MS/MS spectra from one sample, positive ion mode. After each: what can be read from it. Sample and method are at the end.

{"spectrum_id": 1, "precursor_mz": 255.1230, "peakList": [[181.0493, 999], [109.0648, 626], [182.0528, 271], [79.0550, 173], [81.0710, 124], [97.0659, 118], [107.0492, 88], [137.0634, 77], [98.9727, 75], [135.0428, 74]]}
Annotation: Losses from the precursor: C6H10O4 to 109.0648. Main product ions: 181.0493 C9H9O4+, 109.0648 C7H9O+, 79.0550 C6H7+. Ion formula probably C13H19O5+. Estimated probability 0.74. Elutes at 7.8 min.
Structure candidates for C13H18O5 [M+H]+, most likely first: diethyl 4-methyl-6-oxocyclohex-4-ene-1,3-dicarboxylate, CCOC(=O)C1CC(C(=O)OCC)C(C)=CC1=O 21% | diethyl 2-prop-1-en-2-yl-2,3-dihydrofuran-4,5-dicarboxylate, C=C(C)C1CC(C(=O)OCC)=C(C(=O)OCC)O1 4% | none of these 75%

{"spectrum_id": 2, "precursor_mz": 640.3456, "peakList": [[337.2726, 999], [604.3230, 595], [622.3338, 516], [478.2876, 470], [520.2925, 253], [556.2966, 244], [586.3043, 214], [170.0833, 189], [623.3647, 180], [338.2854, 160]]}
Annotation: No formula scored well. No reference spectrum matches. Elutes at 7.9 min.

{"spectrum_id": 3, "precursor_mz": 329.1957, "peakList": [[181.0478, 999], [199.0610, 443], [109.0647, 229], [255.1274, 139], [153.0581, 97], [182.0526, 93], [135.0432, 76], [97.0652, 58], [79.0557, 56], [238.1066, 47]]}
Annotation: Ion formula probably C17H29O6+. This ion alone may not settle the call. Elutes at 7.9 min.

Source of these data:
Organism or sample type: Mus musculus
Acquired on: maXis 4G
Preparation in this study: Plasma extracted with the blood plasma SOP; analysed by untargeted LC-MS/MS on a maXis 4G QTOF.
This injection: group: specific-pathogen-free mouse
Dataset: Nobel twin study blood plasma
Repository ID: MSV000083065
